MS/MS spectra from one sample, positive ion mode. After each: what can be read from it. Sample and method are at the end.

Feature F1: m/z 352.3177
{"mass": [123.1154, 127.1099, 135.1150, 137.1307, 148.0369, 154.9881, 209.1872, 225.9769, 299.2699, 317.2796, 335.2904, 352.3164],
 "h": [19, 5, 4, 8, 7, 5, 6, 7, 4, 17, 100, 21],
 "annotation": ["C9H15+", "C8H15O+", "C10H15+", "C10H17+", "", "", "C14H25O+", "", "C22H35+ (2 H2O + NH3 lost)", "C22H37O+ (H2O + NH3 lost)", "C22H39O2+ (NH3 lost)", "precursor"]}
Annotation: Probably FA 22:3, C22H38O2, as [M+NH4]+. Eluted at 627 s.

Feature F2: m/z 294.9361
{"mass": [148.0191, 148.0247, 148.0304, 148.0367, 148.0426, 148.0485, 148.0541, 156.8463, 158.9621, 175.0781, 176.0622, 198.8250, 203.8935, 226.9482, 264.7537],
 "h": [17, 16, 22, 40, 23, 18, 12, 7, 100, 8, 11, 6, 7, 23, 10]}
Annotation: Likely salt cluster ion: C4O4F6Na3+. Eluted at 825 s.

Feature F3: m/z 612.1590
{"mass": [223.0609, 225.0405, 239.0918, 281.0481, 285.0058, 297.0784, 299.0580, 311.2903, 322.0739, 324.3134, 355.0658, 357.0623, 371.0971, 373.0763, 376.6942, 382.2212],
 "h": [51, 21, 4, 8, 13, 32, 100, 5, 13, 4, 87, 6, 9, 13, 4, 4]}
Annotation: Reads as siloxane background ion. Eluted at 740 s.

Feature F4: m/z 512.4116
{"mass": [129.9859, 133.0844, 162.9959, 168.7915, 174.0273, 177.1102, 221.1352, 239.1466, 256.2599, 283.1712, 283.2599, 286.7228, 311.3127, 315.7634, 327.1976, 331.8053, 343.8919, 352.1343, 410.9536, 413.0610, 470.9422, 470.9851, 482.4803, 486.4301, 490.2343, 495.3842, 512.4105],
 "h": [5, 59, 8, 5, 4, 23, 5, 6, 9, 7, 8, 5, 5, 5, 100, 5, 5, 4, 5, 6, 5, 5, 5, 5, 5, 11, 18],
 "annotation": ["", "C6H13O3+", "", "", "", "C8H17O4+", "C10H21O5+", "C10H23O6+", "C16H34NO+", "C12H27O7+", "", "", "", "", "C14H31O8+", "", "", "", "", "", "", "", "", "", "", "C26H55O8+ (NH3 lost)", "precursor"]}
Annotation: Best ion formula, uncertain: C26H58NO8+. Eluted at 774 s.
Possible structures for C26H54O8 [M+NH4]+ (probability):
- Dodecylheptaglycol, CCCCCCCCCCCCOCCOCCOCCOCCOCCOCCOCCO: 0.25
- something else: 0.75

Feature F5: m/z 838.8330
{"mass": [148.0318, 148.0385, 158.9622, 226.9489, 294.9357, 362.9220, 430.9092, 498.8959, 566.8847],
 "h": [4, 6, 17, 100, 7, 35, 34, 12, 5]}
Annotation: Likely salt cluster ion: C12H8O20F6Na11+. Eluted at 827 s.

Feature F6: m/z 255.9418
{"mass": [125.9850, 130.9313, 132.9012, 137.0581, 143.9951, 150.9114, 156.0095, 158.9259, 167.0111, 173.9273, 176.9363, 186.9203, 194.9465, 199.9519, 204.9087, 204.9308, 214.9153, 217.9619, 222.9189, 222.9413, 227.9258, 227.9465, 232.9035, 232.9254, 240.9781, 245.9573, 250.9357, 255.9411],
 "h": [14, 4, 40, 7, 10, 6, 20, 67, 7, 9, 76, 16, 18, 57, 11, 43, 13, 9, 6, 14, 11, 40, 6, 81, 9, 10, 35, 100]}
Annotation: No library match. No confident formula. Neutral losses: CO to 227.9465. Eluted at 833 s.

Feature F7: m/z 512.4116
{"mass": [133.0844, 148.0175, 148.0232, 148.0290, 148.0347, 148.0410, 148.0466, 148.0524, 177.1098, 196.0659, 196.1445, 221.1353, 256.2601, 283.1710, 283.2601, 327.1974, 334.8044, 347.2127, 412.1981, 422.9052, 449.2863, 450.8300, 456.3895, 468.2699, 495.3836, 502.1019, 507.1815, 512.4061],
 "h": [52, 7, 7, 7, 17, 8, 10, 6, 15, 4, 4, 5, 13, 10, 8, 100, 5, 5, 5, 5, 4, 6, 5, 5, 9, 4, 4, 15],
 "annotation": ["C6H13O3+", "", "", "", "", "", "", "", "C8H17O4+", "", "", "C10H21O5+", "C16H34NO+", "C12H27O7+", "", "C14H31O8+", "", "", "", "", "", "", "", "", "C26H55O8+ (NH3 lost)", "", "", "precursor"]}
Annotation: Best ion formula, uncertain: C26H58NO8+. Eluted at 745 s.
Possible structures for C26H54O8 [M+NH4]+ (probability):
- Dodecylheptaglycol, CCCCCCCCCCCCOCCOCCOCCOCCOCCOCCOCCO: 0.25
- something else: 0.75

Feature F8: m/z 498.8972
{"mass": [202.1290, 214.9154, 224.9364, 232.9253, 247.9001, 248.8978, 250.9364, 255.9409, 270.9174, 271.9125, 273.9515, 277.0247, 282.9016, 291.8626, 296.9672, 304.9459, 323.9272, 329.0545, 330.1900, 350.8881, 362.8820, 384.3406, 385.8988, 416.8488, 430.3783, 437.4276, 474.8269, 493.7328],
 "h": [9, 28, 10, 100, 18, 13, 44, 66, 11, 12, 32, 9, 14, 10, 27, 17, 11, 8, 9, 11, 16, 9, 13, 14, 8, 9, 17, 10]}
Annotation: Reads as inorganic or metal-containing ion. Eluted at 832 s.

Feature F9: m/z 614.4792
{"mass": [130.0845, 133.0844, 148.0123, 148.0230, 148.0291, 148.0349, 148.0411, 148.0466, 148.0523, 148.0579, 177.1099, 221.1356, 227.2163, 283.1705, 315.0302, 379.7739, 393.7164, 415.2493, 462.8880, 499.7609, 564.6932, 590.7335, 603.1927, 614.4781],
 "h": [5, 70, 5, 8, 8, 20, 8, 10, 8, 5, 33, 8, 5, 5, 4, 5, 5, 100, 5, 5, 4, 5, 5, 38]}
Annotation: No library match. No confident formula. Eluted at 689 s.

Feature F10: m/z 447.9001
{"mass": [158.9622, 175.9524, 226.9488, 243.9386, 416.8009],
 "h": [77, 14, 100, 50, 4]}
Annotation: Reads as inorganic or metal-containing ion. Eluted at 827 s.

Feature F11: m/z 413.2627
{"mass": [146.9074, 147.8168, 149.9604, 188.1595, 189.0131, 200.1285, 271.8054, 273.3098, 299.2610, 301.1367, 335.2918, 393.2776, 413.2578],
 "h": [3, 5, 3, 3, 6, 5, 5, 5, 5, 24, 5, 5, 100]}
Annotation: Tentatively Diisooctyl phthalate, CC(C)CCCCCOC(=O)c1ccccc1C(=O)OCCCCCC(C)C or a related isomer (C24H38O4, [M+Na]+). Eluted at 699 s.

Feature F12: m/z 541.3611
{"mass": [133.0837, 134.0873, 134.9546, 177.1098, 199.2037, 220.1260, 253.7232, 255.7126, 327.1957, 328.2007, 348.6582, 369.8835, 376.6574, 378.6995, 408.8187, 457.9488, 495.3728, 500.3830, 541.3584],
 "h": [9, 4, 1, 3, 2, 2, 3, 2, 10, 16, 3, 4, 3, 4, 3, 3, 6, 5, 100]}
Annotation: Best ion formula, uncertain: C32H54KO4+. Another ion of the same compound would help confirm this. Eluted at 719 s.

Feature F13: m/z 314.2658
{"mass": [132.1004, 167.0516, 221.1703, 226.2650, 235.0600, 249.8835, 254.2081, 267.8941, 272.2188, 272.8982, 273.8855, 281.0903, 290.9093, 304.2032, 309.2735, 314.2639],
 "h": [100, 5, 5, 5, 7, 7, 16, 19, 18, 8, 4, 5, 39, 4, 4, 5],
 "annotation": ["C6H14NO2+", "", "", "", "", "", "C15H28NO2+ (C3H8O lost)", "", "C15H30NO3+ (C3H6 lost)", "", "", "", "", "", "", "precursor"]}
Annotation: C18H36NO3+; most likely C18H35NO3 as [M+H]+. No structure assigned. Eluted at 632 s.

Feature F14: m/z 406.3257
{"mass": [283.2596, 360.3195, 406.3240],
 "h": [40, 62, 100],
 "annotation": ["C18H35O2+", "C22H43NNaO+ (CH2O2 lost)", "precursor"]}
Annotation: C23H45NNaO3+; most likely C23H45NO3 as [M+Na]+. No structure assigned. Another ion of the same compound would help confirm this. Eluted at 679 s.

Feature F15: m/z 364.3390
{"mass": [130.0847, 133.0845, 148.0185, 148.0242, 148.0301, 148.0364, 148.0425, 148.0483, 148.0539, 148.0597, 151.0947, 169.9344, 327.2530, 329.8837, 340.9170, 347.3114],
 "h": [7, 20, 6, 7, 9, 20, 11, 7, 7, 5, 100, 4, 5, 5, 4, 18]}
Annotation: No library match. No confident formula. Neutral losses: NH3 to 347.3114. Eluted at 670 s.

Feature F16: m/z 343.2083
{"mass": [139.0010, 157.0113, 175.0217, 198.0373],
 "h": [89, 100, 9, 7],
 "annotation": ["", "C6H5O5+", "C6H7O6+", ""]}
Annotation: Tentatively tributyl (Z)-prop-1-ene-1,2,3-tricarboxylate, CCCCOC(=O)C=C(CC(=O)OCCCC)C(=O)OCCCC or a related isomer (C18H30O6, [M+H]+). Class: Carboxylic acids and derivatives. Eluted at 628 s.

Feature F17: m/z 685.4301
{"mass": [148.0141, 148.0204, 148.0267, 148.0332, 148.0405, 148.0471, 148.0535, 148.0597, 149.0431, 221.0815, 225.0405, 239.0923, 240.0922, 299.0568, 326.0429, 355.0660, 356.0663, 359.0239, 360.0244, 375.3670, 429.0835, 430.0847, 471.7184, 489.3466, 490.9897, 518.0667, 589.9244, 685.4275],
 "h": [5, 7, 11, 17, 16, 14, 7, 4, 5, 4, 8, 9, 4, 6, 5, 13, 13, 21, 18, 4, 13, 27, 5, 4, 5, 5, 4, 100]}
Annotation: Reads as siloxane background ion. A better scan would help confirm this. Eluted at 730 s.

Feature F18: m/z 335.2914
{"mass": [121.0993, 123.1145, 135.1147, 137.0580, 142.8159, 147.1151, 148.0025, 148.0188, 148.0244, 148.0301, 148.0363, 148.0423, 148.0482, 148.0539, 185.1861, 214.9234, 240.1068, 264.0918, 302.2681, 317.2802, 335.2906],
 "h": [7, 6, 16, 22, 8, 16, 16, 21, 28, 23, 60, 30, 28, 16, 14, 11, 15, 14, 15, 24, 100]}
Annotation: Ion formula C22H39O2+; adduct and structure open. Another ion of the same compound would help confirm this. Eluted at 631 s.

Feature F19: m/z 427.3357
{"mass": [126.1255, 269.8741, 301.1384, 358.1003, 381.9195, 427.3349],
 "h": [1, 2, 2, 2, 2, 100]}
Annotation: Best ion formula, uncertain: C23H48NaO5+. Another ion of the same compound would help confirm this. Eluted at 698 s.

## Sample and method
Instrument: Orbitrap Fusion
Preparation in this study: Solid-phase extraction (PPL) of marine DOM; LC-MS/MS in positive mode on an Orbitrap Fusion.
Run details: run type: pooled QC; method: positive mode MS2, Orbitrap Fusion
Dataset: DOM Interlab-LCMS 2021 - lab20
Tags: DOM, Inter-Lab study
